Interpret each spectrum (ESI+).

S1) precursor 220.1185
strong (>30%): 97.0775 110.0715 [C5H8N3+] 111.0921 [C6H11N2+] 112.0872 [C5H10N3+] 136.0886 137.0819 [C6H9N4+ (loss of C4H5NO)] 138.1024 [C7H12N3+ (loss of C3H2N2O)] 177.1130 178.1113 179.0925 [C8H11N4O+ (loss of C2H3N)] 220.1193 [precursor]
medium (5-30%): 83.0616 85.0774 95.0609 [C5H7N2+] 98.0727 109.0766 [C6H9N2+] 111.0808 111.9698 122.0727 124.0881 134.0727 137.1087 149.0836 150.1043 151.0996 161.0821 [C8H9N4+ (loss of C2H5NO)] 162.1045 163.0977 [C8H11N4+ (loss of C2H3NO)] 164.1203 175.0976 [C9H11N4+ (loss of CH3NO)] 176.0954 178.1362 179.1316 180.1260 203.1313 204.1279
Assignment: Ion formula probably C10H14N5O+. Retention time: 418 s.

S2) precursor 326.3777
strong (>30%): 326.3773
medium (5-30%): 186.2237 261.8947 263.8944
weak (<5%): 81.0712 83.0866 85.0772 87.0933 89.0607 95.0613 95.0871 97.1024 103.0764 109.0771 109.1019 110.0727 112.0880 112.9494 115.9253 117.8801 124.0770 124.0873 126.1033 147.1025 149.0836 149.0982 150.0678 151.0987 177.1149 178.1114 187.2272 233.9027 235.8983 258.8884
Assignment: Ion formula probably C22H48N+. Retention time: 419 s.

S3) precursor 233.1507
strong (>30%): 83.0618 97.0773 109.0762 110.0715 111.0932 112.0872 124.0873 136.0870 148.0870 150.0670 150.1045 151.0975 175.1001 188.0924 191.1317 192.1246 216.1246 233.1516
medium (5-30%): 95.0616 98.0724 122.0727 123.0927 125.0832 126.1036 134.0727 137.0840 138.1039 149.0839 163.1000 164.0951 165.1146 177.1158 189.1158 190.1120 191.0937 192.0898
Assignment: Ion formula C11H17N6+; adduct and structure open. This ion alone may not settle the call. Retention time: 444 s.

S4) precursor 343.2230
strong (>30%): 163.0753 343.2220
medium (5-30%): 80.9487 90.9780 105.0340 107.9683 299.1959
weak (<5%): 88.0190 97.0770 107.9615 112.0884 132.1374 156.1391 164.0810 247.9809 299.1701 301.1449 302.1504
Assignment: Tentative formulas, best first: C17H31N2O5+ (score 0.09, explains 37%). Retention time: 460 s.

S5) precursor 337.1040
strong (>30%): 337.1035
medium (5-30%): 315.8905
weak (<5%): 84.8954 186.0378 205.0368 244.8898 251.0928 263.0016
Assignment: Ion formula C18H18NaO5+; adduct and structure open. This ion alone may not settle the call. Retention time: 531 s.

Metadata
Source given for the study: drinking fountain
Acquired on: Q Exactive
Preparation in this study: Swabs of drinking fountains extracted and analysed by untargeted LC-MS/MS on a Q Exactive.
Material: drinking fountain swab
Setting: public drinking fountain
Study: Wide MS Course Human Habitat Group 5
Repository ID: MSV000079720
